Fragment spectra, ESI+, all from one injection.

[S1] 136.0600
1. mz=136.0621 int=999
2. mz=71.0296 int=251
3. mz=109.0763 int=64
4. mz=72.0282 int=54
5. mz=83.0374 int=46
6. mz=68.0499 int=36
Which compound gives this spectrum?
Best ion formula, uncertain: C4H10NO4+. This scan alone may not settle the call. Eluted at 399 s.

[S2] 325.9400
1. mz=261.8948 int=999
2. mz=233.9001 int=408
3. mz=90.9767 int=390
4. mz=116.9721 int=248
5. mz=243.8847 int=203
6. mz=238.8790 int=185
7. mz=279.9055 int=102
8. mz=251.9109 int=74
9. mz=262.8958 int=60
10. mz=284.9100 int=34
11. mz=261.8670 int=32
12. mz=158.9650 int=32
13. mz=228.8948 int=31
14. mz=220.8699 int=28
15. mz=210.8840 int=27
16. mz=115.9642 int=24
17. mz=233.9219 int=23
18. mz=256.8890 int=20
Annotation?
Reads as inorganic or metal-containing ion. Confidence 0.80. Eluted at 390 s.

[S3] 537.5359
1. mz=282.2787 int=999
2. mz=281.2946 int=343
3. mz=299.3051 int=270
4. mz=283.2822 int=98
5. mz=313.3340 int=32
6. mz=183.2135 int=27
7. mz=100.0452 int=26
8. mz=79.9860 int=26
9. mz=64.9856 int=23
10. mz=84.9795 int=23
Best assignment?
Tentatively N-[2-(hexadecanoylamino)ethyl]hexadecanamide, CCCCCCCCCCCCCCCC(=O)NCCNC(=O)CCCCCCCCCCCCCCC or a related isomer (C34H68N2O2, [M+H]+). Class: Fatty Acyls. Confidence 0.68. Eluted at 394 s.
Fragment ions: 299.3051 C18H39N2O+; 282.2787 C18H36NO+; 281.2946 C18H37N2+
Candidates for C34H68N2O2 [M+H]+, with the chance of each: 68% N-[2-(hexadecanoylamino)ethyl]hexadecanamide, CCCCCCCCCCCCCCCC(=O)NCCNC(=O)CCCCCCCCCCCCCCC; 32% something else

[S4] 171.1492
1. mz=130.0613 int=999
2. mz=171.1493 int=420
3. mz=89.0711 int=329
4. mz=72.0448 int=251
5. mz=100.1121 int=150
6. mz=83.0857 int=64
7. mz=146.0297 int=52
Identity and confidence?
Ion C9H19N2O+, likely [M+H]+ of C9H18N2O; structure open. Eluted at 390 s.

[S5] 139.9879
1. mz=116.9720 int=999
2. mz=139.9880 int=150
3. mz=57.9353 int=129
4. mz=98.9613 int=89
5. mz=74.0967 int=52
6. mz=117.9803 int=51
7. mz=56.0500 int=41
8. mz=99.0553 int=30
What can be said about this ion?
Reads as inorganic or metal-containing ion. This scan alone may not settle the call. Confidence 0.78. Eluted at 401 s.

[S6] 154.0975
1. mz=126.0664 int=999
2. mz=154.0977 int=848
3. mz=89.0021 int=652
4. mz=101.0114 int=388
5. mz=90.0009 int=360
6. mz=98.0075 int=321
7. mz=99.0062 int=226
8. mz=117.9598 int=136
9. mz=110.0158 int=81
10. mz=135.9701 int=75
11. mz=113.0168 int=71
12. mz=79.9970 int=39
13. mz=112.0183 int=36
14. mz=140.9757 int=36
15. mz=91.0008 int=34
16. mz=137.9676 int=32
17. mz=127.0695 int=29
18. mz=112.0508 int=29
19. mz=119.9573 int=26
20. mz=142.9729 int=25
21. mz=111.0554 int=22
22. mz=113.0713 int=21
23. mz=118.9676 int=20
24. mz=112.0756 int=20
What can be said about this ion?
Ion C7H12N3O+, likely [M+H]+ of C7H11N3O; structure open. Much of the strong signal is not assigned to this ion. Eluted at 401 s.

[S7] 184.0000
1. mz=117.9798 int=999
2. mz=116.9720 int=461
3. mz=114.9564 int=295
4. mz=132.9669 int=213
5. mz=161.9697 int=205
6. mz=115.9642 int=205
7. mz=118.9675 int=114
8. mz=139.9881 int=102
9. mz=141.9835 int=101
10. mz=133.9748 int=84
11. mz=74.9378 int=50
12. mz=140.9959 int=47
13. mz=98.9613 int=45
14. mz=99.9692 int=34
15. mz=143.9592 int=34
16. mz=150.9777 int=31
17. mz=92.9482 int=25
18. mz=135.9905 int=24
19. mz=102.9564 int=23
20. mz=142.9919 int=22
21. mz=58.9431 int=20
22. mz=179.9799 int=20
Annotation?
Reads as inorganic or metal-containing ion. Confidence 0.80. Eluted at 396 s.

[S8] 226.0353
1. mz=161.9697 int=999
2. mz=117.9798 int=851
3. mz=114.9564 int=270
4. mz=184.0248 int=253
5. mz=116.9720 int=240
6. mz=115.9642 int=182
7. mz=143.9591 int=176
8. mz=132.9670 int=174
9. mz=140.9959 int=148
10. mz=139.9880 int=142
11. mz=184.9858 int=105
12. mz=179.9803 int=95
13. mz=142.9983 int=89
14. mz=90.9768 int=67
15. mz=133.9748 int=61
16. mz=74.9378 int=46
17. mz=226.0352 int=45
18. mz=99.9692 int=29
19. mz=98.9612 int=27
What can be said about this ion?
Reads as inorganic or metal-containing ion. Confidence 0.80. Eluted at 395 s.

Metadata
Source given for the study: environmental samples
MS platform: Q Exactive
Preparation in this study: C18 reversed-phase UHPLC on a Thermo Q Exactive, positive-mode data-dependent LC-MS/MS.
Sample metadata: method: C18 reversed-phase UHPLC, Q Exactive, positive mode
Study: EMP 500 Metabolomics
MassIVE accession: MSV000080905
